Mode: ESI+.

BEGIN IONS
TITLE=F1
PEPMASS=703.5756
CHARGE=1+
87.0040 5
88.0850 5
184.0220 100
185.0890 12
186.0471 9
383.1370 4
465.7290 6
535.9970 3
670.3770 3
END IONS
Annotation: Best ion formula, uncertain: C39H80N2O6P+. Much of the strong signal is not assigned to this ion. It comes off at 2923 s.

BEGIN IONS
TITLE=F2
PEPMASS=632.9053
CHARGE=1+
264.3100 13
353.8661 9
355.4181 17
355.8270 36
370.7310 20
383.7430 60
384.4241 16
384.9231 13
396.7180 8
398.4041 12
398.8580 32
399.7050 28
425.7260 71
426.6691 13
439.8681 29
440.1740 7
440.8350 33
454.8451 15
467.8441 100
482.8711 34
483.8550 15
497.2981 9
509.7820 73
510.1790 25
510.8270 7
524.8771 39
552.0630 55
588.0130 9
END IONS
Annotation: Reads as inorganic or metal-containing ion. Confidence 0.65. It comes off at 2929 s.

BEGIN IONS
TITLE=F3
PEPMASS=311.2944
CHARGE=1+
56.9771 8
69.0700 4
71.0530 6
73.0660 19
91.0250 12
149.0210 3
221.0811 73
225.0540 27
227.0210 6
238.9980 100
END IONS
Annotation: Best ion formula, uncertain: C20H39O2+. Much of the strong signal is not assigned to this ion. It comes off at 2922 s.

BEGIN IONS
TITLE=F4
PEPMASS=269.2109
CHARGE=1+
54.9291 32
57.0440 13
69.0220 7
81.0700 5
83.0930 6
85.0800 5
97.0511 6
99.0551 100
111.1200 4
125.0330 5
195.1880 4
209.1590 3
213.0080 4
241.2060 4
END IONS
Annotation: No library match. No formula scored well. It comes off at 2921 s.

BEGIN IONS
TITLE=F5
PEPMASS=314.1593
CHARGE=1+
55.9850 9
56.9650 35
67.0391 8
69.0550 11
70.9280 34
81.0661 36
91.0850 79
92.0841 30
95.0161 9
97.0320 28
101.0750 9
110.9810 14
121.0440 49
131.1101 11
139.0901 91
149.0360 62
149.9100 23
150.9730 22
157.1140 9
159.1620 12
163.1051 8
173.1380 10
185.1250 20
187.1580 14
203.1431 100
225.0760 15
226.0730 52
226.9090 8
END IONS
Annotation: Best ion formula, uncertain: C15H24NO6+. This scan alone may not settle the call. Much of the strong signal is not assigned to this ion. It comes off at 2924 s.

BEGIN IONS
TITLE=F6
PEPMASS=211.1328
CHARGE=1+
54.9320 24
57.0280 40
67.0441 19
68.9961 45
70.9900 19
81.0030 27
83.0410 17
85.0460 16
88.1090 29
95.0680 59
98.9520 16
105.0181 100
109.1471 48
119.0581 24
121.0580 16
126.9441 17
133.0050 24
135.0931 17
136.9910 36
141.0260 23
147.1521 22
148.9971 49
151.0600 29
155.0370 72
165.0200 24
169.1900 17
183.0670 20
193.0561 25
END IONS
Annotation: Best ion formula, uncertain: C12H19O3+. Much of the strong signal is not assigned to this ion. It comes off at 2932 s.

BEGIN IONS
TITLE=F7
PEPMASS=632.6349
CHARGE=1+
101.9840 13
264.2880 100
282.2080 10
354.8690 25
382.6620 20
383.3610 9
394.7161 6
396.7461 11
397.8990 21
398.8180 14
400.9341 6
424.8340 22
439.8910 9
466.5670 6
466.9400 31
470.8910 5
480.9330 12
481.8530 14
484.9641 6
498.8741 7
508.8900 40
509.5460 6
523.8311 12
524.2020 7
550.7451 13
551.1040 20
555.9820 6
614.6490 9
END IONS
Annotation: Reads as inorganic or metal-containing ion. Confidence 0.65. It comes off at 2923 s.

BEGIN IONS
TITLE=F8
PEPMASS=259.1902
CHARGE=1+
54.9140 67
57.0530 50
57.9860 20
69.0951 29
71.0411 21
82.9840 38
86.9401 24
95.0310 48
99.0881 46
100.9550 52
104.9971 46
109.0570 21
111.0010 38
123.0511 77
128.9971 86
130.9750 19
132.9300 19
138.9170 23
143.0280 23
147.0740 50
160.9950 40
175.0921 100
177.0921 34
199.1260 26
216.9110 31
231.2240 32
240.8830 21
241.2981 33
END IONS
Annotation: Best ion formula, uncertain: C14H27O4+. Much of the strong signal is not assigned to this ion. It comes off at 2907 s.

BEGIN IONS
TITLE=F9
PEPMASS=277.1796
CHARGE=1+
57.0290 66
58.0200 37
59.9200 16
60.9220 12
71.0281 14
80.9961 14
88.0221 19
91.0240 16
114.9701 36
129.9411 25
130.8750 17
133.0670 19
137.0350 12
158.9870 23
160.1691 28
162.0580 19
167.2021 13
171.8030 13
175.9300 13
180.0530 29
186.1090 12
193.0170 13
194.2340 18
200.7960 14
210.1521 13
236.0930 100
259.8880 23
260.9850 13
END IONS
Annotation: Best ion formula, uncertain: C17H25O3+. Another ion of the same compound would help confirm this. Much of the strong signal is not assigned to this ion. It comes off at 2933 s.

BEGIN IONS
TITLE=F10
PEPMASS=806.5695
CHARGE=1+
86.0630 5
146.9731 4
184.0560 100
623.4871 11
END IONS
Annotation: Best ion formula, uncertain: C46H81NO8P+. It comes off at 2907 s.

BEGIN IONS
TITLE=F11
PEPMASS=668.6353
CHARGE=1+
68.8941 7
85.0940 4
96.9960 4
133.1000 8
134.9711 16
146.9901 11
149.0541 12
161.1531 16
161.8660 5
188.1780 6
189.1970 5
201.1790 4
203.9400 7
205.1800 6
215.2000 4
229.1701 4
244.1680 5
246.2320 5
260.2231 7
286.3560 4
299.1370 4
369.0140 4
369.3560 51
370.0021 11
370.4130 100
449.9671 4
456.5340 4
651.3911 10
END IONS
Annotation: Best ion formula, uncertain: C45H82NO2+. Much of the strong signal is not assigned to this ion. It comes off at 2926 s.

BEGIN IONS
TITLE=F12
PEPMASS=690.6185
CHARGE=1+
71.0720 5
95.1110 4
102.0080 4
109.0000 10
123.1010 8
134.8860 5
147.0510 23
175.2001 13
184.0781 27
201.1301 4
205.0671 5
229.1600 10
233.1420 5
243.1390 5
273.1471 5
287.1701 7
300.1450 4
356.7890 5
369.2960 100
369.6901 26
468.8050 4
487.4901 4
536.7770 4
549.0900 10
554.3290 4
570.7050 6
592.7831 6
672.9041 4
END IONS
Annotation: Best ion formula, uncertain: C47H80NO2+. This scan alone may not settle the call. Much of the strong signal is not assigned to this ion. It comes off at 2930 s.

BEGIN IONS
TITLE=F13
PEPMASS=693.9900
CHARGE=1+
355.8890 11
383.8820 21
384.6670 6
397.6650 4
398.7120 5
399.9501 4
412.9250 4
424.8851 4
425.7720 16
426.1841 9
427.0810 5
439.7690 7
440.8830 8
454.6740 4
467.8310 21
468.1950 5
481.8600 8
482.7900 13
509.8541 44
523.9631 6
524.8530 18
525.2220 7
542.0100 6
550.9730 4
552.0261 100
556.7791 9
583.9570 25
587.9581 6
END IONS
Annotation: Reads as inorganic or metal-containing ion. Confidence 0.65. It comes off at 2916 s.

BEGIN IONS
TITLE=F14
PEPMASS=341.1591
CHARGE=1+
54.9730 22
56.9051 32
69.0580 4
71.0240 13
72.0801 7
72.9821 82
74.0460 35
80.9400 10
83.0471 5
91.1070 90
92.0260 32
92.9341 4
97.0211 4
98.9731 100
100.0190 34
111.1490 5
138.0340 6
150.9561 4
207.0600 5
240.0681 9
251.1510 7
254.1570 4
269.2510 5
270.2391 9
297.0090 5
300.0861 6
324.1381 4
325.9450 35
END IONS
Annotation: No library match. No formula scored well. It comes off at 2911 s.

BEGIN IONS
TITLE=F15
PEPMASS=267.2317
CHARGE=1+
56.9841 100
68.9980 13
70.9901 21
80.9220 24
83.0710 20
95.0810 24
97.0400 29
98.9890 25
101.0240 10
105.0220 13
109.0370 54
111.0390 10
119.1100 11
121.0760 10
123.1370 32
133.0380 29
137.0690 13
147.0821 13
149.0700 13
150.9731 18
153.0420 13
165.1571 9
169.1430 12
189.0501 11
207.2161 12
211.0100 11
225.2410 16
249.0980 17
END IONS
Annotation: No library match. No formula scored well. It comes off at 2922 s.

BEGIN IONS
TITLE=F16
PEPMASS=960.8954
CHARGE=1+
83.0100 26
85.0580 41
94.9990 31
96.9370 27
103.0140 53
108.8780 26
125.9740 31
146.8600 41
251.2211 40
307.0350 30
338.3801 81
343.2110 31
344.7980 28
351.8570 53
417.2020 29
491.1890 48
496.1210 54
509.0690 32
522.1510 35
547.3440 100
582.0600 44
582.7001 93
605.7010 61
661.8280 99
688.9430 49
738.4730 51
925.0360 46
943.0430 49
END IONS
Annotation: Best ion formula, uncertain: C61H118NO6+. Much of the strong signal is not assigned to this ion. It comes off at 2916 s.

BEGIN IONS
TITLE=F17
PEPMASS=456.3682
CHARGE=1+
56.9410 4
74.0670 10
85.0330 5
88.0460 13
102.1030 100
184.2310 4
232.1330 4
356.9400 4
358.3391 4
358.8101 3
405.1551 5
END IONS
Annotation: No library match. Candidate ion formulas, none certain: C26H50NO5+ (score 0.09, explains 25%). It comes off at 2930 s.

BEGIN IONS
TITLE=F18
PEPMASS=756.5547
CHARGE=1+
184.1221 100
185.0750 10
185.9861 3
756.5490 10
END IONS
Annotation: Best ion formula, uncertain: C42H79NO8P+. This scan alone may not settle the call. Much of the strong signal is not assigned to this ion. It comes off at 2928 s.

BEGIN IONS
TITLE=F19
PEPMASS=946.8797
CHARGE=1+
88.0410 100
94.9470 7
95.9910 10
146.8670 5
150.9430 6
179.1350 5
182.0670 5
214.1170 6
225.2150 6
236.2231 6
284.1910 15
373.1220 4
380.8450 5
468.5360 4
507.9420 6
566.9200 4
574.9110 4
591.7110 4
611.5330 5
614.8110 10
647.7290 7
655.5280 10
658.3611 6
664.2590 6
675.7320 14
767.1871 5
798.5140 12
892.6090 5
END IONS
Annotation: Best ion formula, uncertain: C60H116NO6+. Much of the strong signal is not assigned to this ion. It comes off at 2931 s.

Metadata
Sample origin: Homo sapiens
Mass spectrometer: Orbitrap Eclipse
Material: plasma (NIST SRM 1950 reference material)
Method: MS/MS in quadrupole linear ion trap
Dataset: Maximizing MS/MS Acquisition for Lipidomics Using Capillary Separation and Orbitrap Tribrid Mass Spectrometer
